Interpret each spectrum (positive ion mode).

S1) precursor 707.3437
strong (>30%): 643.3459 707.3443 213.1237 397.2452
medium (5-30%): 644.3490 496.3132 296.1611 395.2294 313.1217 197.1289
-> No annotation. It comes off at 3.0 min.

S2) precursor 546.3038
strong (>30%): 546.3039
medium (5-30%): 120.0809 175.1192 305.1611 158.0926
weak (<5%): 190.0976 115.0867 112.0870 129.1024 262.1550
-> Best ion formula, uncertain: C26H40N7O6+. This ion alone may not settle the call. It comes off at 3.0 min.
Fragment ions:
  m/z 546.3039 C26H40N7O6+ (precursor)
  m/z 305.1611 C15H21N4O3+
  m/z 262.1550 C14H20N3O2+
  m/z 190.0976 C10H12N3O+
  m/z 175.1192 C6H15N4O2+
  m/z 158.0926 C6H12N3O2+
  m/z 115.0867 C5H11N2O+
  m/z 112.0870 C5H10N3+

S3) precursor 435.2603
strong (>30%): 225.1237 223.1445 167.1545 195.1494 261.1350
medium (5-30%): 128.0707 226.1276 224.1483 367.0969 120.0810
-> Ion C22H35N4O5+, likely [M+H]+ of C22H34N4O5; structure open. It comes off at 3.0 min.
Fragment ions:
  m/z 261.1350 C13H17N4O2+ (C9H18O3 lost)
  m/z 225.1237 C11H17N2O3+
  m/z 223.1445 C12H19N2O2+
  m/z 195.1494 C11H19N2O+
  m/z 167.1545 C10H19N2+
  m/z 128.0707 C6H10NO2+

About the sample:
Organism or sample type: Variovorax sp. OK212
MS platform: Q Exactive
Sample: method: C18 reverse phase, positive mode, Q Exactive; extract: methanol-water (1:1); strain: Variovorax sp. OK212; medium: R2A; material: culture supernatant
Data set: Populus trees 153 microbial isolates
Repository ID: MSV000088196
